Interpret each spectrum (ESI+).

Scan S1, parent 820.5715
86.0965	0.06 "C5H12N+"
104.1070	1.00 "C5H14NO+"
130.9896	0.03
132.1020	0.27 "C6H14NO2+"
165.1988	0.03
178.1074	0.04
625.3430	0.03
626.6523	0.03
820.5707	0.68 "C50H78NO8+ (precursor)"
Result: Tentative composition C50H78NO8+. tR 542 s.

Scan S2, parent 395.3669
81.0701	0.38 "C6H9+"
83.0856	0.14 "C6H11+"
93.0699	0.09 "C7H9+"
95.0856	0.21 "C7H11+"
97.1012	0.18 "C7H13+"
105.0698	0.14 "C8H9+"
107.0856	0.12 "C8H11+"
109.1011	0.18 "C8H13+"
111.1166	0.08 "C8H15+"
119.0853	0.10 "C9H11+"
123.1168	0.10 "C9H15+"
131.0855	0.13 "C10H11+"
133.1011	0.37 "C10H13+"
135.1166	0.15 "C10H15+"
145.1011	0.44 "C11H13+"
147.1170	0.23 "C11H15+"
149.1327	0.09 "C11H17+"
159.1168	0.41 "C12H15+"
173.1328	0.19 "C13H17+"
199.1478	0.10 "C15H19+"
213.1637	0.13 "C16H21+"
395.3675	1.00 "C29H47+ (precursor)"
Result: Tentative composition C29H47+. Class: Steroids and steroid derivatives. (p = 0.88). tR 542 s.
Ranked candidates: Ikshusterol, CCC(CCC(C)C1CCC2C3C(O)C=C4CC(O)CCC4(C)C3CCC12C)C(C)C as [M+H-2H2O]+: 0.19 | Stigmast-4-ene-3,6-diol, CCC(CCC(C)C1CCC2C3CC(O)C4=CC(O)CCC4(C)C3CCC12C)C(C)C as [M+H-2H2O]+: 0.04 | CCC(CCC(C)C1CCC2C3C=CC4=CC=CCC4(C)C3CCC12C)C(C)C as [M+H]+: 0.04 | other: 0.73

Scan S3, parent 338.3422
81.0700	0.40 "C6H9+"
83.0857	0.62 "C6H11+"
85.1014	0.17 "C6H13+"
93.0698	0.15 "C7H9+"
95.0855	0.41 "C7H11+"
97.0648	0.22 "C6H9O+"
97.1011	0.63 "C7H13+"
100.0756	0.20 "C5H10NO+"
107.0855	0.14 "C8H11+"
109.1015	0.34 "C8H13+"
111.0806	0.17 "C7H11O+"
111.1168	0.28 "C8H15+"
114.0915	0.18 "C6H12NO+"
121.1010	0.34 "C9H13+"
125.0962	0.14 "C8H13O+"
135.1168	0.38 "C10H15+"
149.1323	0.21 "C11H17+"
153.1272	0.13 "C10H17O+"
163.1477	0.19 "C12H19+"
303.3038	0.37 "C22H39+ (loss of H2O + NH3)"
321.3150	0.34 "C22H41O+ (loss of NH3)"
338.3416	1.00 "C22H44NO+ (precursor)"
Result: Likely formula C22H43NO ([M+H]+, ion C22H44NO+). Class: Fatty Acyls. (p = 0.97). tR 542 s.

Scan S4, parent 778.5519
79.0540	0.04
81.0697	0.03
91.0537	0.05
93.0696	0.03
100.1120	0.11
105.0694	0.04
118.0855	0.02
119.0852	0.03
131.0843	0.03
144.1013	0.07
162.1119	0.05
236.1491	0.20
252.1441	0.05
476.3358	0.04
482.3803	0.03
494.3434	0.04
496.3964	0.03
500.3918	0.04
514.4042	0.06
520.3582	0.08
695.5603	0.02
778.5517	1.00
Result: Low-mass fragments fit 119.0852 C9H11+, 118.0855 C5H12NO2+, 105.0694 C8H9+, 100.1120 C6H14N+, 93.0696 C7H9+, 91.0537 C7H7+, 81.0697 C6H9+, 79.0540 C6H7+. Often a marker: 91.0537 (benzyl or tropylium); isomers are possible. No confident formula. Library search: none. tR 544 s.

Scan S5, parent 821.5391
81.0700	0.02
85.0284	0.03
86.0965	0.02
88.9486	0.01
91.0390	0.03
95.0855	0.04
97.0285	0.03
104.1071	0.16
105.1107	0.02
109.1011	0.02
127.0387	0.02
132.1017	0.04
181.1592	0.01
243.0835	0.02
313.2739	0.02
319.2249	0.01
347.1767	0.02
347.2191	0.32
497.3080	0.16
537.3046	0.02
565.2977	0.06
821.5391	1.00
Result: Low-mass fragments fit 109.1011 C8H13+, 104.1071 C5H14NO+, 97.0285 C5H5O2+, 95.0855 C7H11+, 91.0390 C3H7O3+, 85.0284 C4H5O2+, 81.0700 C6H9+. Often a marker: 104.1071 (choline); isomers are possible. No confident formula. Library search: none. tR 544 s.

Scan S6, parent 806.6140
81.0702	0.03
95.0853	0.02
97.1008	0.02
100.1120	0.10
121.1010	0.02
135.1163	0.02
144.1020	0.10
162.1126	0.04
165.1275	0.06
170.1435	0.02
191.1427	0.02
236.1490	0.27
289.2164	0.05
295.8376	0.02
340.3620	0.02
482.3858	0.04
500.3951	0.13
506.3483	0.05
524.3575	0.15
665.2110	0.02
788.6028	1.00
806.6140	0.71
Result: Mass differences fit H2O to 788.6028. Low-mass fragments fit 165.1275 C11H17O+, 144.1020 C7H14NO2+, 100.1120 C6H14N+. No confident formula. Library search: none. tR 545 s.

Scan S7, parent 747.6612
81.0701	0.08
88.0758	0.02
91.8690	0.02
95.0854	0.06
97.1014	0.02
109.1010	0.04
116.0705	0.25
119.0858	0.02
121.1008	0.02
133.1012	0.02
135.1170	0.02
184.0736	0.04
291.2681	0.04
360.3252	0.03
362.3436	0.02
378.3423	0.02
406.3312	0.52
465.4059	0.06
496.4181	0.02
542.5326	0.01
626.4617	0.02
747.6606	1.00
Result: Low-mass fragments fit 116.0705 C5H10NO2+, 109.1010 C8H13+, 95.0854 C7H11+, 81.0701 C6H9+. Candidate ion formulas, none certain: C46H87N2O5+, score 0.35. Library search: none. tR 548 s.

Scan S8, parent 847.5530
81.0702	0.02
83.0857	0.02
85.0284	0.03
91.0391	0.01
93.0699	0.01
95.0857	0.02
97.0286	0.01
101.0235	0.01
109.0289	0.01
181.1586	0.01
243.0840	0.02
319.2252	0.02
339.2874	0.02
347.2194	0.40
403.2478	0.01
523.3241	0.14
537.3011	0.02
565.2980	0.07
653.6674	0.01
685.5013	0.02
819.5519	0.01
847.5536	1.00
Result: Low-mass fragments fit 95.0857 C7H11+, 85.0284 C4H5O2+, 81.0702 C6H9+. No confident formula. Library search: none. tR 550 s.

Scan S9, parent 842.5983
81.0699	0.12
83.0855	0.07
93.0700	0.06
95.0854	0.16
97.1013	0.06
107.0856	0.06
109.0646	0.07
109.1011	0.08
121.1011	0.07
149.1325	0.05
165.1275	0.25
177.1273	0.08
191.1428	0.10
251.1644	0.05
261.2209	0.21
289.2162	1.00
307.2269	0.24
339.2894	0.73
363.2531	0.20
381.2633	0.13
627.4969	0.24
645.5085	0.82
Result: Low-mass fragments fit 165.1275 C11H17O+, 149.1325 C11H17+, 121.1011 C9H13+, 109.1011 C8H13+, 107.0856 C8H11+, 97.1013 C7H13+, 95.0854 C7H11+, 93.0700 C7H9+, 83.0855 C6H11+, 81.0699 C6H9+. No confident formula. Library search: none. tR 551 s.

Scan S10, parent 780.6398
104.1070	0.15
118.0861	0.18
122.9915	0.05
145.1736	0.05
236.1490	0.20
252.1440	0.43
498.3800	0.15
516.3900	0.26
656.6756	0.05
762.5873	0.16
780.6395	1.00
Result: Low-mass fragments fit 118.0861 C5H12NO2+, 104.1070 C5H14NO+. Often a marker: 104.1070 (choline); isomers are possible. No confident formula. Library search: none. tR 551 s.

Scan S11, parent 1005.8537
81.0703	0.05 "C6H9+"
83.0857	0.54 "C6H11+"
85.1013	0.28 "C6H13+"
91.8696	0.02
95.0857	0.03
97.0282	0.02
97.1013	1.00 "C7H13+"
99.1170	0.05 "C7H15+"
111.1168	0.66 "C8H15+"
125.1326	0.31 "C9H17+"
127.1482	0.02
139.1482	0.11 "C10H19+"
153.1639	0.06 "C11H21+"
167.1795	0.03
181.1953	0.03
209.2263	0.03
225.2570	0.02
265.2892	0.02
335.3669	0.04
353.3780	0.52 "C24H49O+"
447.3497	0.02
448.3506	0.02
Result: Likely formula C29H58O6 ([2M+H]+, ion C58H117O12+). Another ion of the same compound would help confirm this. (p = 0.86). tR 554 s.

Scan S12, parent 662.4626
81.0337	0.06 "C5H5O+"
81.0701	0.19 "C6H9+"
93.0699	0.04
95.0856	0.23 "C7H11+"
105.0701	0.05 "C8H9+"
107.0854	0.05 "C8H11+"
109.1013	0.08 "C8H13+"
123.1168	0.07 "C9H15+"
133.0647	0.07 "C9H9O+"
137.1323	0.06 "C10H17+"
145.0648	1.00 "C10H9O+"
145.1011	0.05 "C11H13+"
149.0598	0.22 "C9H9O2+"
159.0807	0.09 "C11H11O+"
159.1171	0.04
171.0800	0.05 "C12H11O+"
185.0961	0.05 "C13H13O+"
199.1114	0.07 "C14H15O+"
201.1633	0.09 "C15H21+"
227.1440	0.04
283.2063	0.14 "C20H27O+"
301.2163	0.04 "C20H29O2+"
Result: Likely formula C38H60O8 ([M+NH4]+, ion C38H64NO8+). (p = 0.76). tR 554 s.

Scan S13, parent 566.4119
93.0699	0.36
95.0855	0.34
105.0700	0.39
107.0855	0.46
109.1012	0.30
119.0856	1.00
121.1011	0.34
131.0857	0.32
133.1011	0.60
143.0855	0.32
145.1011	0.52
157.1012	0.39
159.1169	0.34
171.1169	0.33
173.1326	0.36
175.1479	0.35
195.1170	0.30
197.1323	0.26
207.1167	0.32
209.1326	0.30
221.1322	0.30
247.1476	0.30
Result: Low-mass fragments fit 173.1326 C13H17+, 171.1169 C13H15+, 159.1169 C12H15+, 157.1012 C12H13+, 145.1011 C11H13+, 143.0855 C11H11+, 133.1011 C10H13+, 131.0857 C10H11+, 121.1011 C9H13+, 119.0856 C9H11+, 109.1012 C8H13+, 107.0855 C8H11+, 105.0700 C8H9+, 95.0855 C7H11+, 93.0699 C7H9+. Candidate ion formulas, none certain: C36H57NO2P+, score 0.10. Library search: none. tR 557 s.

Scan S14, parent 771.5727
81.0701	0.15 "C6H9+"
84.0445	0.38 "C4H6NO+"
95.0856	0.14 "C7H11+"
102.0549	0.14 "C4H8NO2+"
130.0499	0.42 "C5H8NO3+"
148.0606	0.31 "C5H10NO4+"
231.2109	0.11 "C17H27+"
248.2372	0.27 "C17H30N+"
249.2213	0.12 "C17H29O+"
259.2059	0.14 "C18H27O+"
266.2475	0.23 "C17H32NO+"
276.2323	1.00 "C18H30NO+"
294.2437	0.13 "C18H32NO2+"
312.2535	0.13 "C18H34NO3+"
312.2898	0.12 "C19H38NO2+"
360.2544	0.19 "C22H34NO3+"
406.2596	0.22 "C23H36NO5+"
423.2852	0.35 "C23H39N2O5+"
424.2680	0.18 "C23H38NO6+"
717.5447	0.11 "C42H73N2O7+ (loss of 3 H2O)"
735.5503	0.41 "C42H75N2O8+ (loss of 2 H2O)"
753.5621	0.26 "C42H77N2O9+ (loss of H2O)"
Result: Likely formula C42H78N2O10 ([M+H]+, ion C42H79N2O10+). (p = 0.80). tR 559 s.

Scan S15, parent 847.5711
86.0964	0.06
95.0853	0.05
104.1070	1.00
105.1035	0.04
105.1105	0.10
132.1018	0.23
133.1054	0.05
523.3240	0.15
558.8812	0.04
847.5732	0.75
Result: Low-mass fragments fit 132.1018 C6H14NO2+, 104.1070 C5H14NO+, 95.0853 C7H11+, 86.0964 C5H12N+. Often a marker: 104.1070 (choline); isomers are possible. No confident formula. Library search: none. tR 562 s.

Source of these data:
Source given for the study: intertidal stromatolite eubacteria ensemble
Mass spectrometer: Q Exactive
Preparation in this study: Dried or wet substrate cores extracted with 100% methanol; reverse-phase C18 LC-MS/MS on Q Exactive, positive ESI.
Sample metadata: core depth: top; extract: methanol (100%); method: C18 reverse phase, positive ESI, Q Exactive; material: stromatolite substrate core
Project: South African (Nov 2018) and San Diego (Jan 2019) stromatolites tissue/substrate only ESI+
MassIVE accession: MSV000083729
